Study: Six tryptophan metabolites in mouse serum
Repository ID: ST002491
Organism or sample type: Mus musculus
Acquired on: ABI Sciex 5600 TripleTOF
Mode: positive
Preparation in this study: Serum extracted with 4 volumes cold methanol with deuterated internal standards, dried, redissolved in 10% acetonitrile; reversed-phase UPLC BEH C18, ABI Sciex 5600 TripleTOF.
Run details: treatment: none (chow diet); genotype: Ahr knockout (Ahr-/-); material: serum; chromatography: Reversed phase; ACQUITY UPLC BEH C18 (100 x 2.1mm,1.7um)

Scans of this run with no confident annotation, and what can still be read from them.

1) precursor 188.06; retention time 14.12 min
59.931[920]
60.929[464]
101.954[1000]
Likely inorganic or metal-containing ion. This scan alone may not settle the call. Confidence 0.78.

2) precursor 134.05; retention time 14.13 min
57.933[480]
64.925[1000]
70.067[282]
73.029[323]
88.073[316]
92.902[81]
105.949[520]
Likely inorganic or metal-containing ion. Confidence 0.80.

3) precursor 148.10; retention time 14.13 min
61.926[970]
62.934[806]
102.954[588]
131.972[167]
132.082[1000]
Likely inorganic or metal-containing ion. This scan alone may not settle the call. Confidence 0.78.

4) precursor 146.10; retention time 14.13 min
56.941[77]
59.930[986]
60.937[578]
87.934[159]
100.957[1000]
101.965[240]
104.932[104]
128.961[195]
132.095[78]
Likely inorganic or metal-containing ion. Confidence 0.80.

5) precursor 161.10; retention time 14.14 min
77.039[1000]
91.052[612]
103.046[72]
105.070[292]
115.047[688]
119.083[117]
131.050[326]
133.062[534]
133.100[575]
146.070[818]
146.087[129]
Unassigned. The spectrum may be mixed.

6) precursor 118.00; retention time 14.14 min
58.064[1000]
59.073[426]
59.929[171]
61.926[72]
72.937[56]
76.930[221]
Likely inorganic or metal-containing ion. This scan alone may not settle the call. Confidence 0.78.

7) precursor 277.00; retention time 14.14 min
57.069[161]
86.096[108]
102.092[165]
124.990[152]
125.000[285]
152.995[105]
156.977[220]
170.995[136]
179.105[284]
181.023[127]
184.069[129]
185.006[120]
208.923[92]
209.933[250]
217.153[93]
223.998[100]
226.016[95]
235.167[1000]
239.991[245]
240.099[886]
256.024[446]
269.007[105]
No confident match or formula.

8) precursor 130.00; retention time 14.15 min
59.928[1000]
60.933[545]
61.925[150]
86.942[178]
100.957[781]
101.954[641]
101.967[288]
Likely inorganic or metal-containing ion. Confidence 0.80.
